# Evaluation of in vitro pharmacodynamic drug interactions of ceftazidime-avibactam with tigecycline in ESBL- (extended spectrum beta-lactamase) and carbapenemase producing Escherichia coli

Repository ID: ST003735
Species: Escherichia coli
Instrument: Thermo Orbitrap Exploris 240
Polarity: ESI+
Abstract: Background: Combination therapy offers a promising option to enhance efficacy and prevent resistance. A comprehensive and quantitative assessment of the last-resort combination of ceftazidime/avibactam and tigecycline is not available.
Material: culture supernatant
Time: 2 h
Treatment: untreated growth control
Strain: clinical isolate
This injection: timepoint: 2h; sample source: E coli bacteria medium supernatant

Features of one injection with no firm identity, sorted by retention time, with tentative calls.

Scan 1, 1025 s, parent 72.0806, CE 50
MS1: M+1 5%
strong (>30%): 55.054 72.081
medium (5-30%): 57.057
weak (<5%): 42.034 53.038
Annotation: The ion is C4H10N+. Possibly formed in the source. (p = 1.00).
Peaks:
- 55.054 = C4H7+ (loss of NH3)
- 72.081 = C4H10N+ precursor

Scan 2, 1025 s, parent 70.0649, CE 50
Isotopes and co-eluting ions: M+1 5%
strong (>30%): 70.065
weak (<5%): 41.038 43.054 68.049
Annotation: The ion is C4H8N+. (p = 0.99).
Peaks:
- 41.038 = C3H5+ (loss of CH3N)
- 43.054 = C3H7+ (loss of HCN)
- 70.065 = C4H8N+ precursor

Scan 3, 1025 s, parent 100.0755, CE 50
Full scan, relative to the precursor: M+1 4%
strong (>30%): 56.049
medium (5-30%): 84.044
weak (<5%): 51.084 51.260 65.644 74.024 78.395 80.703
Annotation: The ion is C5H10NO+. (p = 0.99).
Peaks:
- 56.049 = C3H6N+ (loss of C2H4O)
- 84.044 = C4H6NO+ (loss of CH4)

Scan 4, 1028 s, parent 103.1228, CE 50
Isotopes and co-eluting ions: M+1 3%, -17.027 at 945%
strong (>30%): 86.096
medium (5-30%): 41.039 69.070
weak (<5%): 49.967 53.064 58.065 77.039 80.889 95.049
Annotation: Likely Cadaverine, NCCCCCN (C5H14N2, [M+H]+). (p = 0.85).
Chance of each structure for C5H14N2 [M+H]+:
- Cadaverine, NCCCCCN, p=85%
- not listed, p=15%
Peaks:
- 41.039 = C3H5+ (loss of C2H10N2)
- 86.096 = C5H12N+ (loss of NH3)

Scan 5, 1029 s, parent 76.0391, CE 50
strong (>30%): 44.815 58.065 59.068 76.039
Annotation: Ion formula probably C2H6NO2+. Much of the strong signal is not assigned to this ion.

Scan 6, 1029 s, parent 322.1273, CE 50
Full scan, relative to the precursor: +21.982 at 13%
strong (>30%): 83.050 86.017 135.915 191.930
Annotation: The ion is C12H21KN5O3+. This ion alone may not settle the call. Much of the strong signal is not assigned to this ion.

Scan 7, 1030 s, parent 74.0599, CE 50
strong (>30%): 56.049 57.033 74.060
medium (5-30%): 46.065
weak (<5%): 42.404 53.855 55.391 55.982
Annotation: C3H8NO+; most likely C3H7NO as [M+H]+. No structure assigned. (p = 0.89).
Chance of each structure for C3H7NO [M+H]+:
- Aminoacetone, CC(=O)CN, p=39%
- Propanamide, CCC(N)=O, p=9%
- 2-aminoprop-2-en-1-ol, C=C(N)CO, p=3%
- not listed, p=49%
Peaks:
- 46.065 = C2H8N+ (loss of CO)
- 56.049 = C3H6N+ (loss of H2O)
- 57.033 = C3H5O+ (loss of NH3)
- 74.060 = C3H8NO+ precursor

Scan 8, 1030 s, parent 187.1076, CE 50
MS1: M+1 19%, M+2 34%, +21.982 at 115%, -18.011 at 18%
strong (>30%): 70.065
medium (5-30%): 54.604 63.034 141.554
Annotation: The ion is C8H15N2O3+. (p = 0.98).
Chance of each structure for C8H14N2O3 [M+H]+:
- Alanyl-proline, CC(N)C(=O)N1CCCC1C(=O)O, p=6%
- Methyl prolylglycinate, COC(=O)CNC(=O)C1CCCN1, p=6%
- not listed, p=88%
Peaks:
- 70.065 = C4H8N+

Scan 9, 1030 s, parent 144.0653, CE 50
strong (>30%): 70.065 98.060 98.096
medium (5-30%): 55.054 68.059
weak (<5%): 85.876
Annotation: C6H10NO3+; most likely C6H9NO3 as [M+H]+. No structure assigned. Much of the strong signal is not assigned to this ion. The spectrum may be mixed.

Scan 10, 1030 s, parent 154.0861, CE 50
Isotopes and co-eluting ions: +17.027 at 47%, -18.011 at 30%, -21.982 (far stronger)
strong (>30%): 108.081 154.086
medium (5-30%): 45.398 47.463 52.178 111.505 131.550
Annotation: The ion is C8H12NO2+. A better scan would help confirm this.

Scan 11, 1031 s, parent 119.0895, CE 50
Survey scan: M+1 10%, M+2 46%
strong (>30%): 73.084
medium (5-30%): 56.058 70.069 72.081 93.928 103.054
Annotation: Precursor loses CH2O2 to 73.084.

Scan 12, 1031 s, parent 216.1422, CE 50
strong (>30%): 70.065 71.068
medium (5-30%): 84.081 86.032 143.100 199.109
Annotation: C10H19N2O3+; most likely C10H18N2O3 as [M+H]+. No structure assigned. The selected precursor is its M+1 isotope peak. (p = 0.93)

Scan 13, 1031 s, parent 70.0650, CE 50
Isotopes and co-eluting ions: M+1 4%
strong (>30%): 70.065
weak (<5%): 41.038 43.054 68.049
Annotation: The ion is C4H8N+. (p = 0.99).
Peaks:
- 41.038 = C3H5+ (loss of CH3N)
- 43.054 = C3H7+ (loss of HCN)
- 70.065 = C4H8N+ precursor

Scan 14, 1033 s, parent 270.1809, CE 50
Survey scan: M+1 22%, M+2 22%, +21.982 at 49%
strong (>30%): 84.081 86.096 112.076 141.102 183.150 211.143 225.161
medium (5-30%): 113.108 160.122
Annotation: The ion is C13H24N3O3+. (p = 0.94).
Peaks:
- 84.081 = C5H10N+
- 86.096 = C5H12N+
- 112.076 = C6H10NO+
- 113.108 = C6H13N2+
- 141.102 = C7H13N2O+
- 183.150 = C10H19N2O+ (loss of C3H5NO2)
- 211.143 = C11H19N2O2+ (loss of C2H5NO)

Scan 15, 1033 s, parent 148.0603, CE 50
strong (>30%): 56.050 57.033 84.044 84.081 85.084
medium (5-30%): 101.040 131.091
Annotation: Likely glutamic acid, NC(CCC(=O)O)C(=O)O (C5H9NO4, [M+H]+). The spectrum may be mixed.

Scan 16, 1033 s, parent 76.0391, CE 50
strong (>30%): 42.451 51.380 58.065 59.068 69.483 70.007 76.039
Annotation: Ion formula probably C2H6NO2+. Much of the strong signal is not assigned to this ion.

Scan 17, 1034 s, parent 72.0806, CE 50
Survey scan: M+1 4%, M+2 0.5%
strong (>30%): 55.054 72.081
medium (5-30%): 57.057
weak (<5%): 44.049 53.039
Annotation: The ion is C4H10N+. Possibly formed in the source. (p = 1.00).
Peaks:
- 55.054 = C4H7+ (loss of NH3)
- 72.081 = C4H10N+ precursor

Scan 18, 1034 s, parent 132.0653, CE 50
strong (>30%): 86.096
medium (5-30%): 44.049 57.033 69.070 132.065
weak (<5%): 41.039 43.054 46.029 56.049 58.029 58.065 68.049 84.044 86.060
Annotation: The ion is C5H10NO3+. Much of the strong signal is not assigned to this ion. The spectrum may be mixed.

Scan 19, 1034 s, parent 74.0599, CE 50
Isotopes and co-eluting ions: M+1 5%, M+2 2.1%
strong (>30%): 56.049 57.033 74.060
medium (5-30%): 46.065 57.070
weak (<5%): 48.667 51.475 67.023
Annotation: C3H8NO+; most likely C3H7NO as [M+H]+. No structure assigned. (p = 0.89).
Chance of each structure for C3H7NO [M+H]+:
- Aminoacetone, CC(=O)CN, p=39%
- Propanamide, CCC(N)=O, p=9%
- 2-aminoprop-2-en-1-ol, C=C(N)CO, p=3%
- not listed, p=49%
Peaks:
- 46.065 = C2H8N+ (loss of CO)
- 56.049 = C3H6N+ (loss of H2O)
- 57.033 = C3H5O+ (loss of NH3)
- 74.060 = C3H8NO+ precursor

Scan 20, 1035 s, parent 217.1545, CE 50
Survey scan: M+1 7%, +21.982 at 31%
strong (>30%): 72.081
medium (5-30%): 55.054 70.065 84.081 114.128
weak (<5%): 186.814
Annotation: C10H21N2O3+; most likely C10H20N2O3 as [M+H]+. No structure assigned. (p = 0.87).
Chance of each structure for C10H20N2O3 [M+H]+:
- Valylvaline, CC(C)C(N)C(=O)NC(C(=O)O)C(C)C, p=13%
- not listed, p=87%
Peaks:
- 55.054 = C4H7+
- 70.065 = C4H8N+
- 72.081 = C4H10N+
- 84.081 = C5H10N+
- 114.128 = C7H16N+

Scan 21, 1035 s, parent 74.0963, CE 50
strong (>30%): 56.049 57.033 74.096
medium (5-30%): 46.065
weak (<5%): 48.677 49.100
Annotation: Ion formula probably C4H12N+. The spectrum may be mixed.

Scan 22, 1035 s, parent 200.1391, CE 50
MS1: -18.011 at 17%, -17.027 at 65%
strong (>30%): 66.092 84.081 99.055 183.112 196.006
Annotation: C9H18N3O2+; most likely C9H17N3O2 as [M+H]+. No structure assigned. (p = 0.73).
Chance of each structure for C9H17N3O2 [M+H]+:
- 3-(4-aminobutyl)-6-methylpiperazine-2,5-dione, CC1NC(=O)C(CCCCN)NC1=O, p=10%
- not listed, p=90%
Peaks:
- 84.081 = C5H10N+
- 99.055 = C4H7N2O+
- 183.112 = C9H15N2O2+ (loss of NH3)
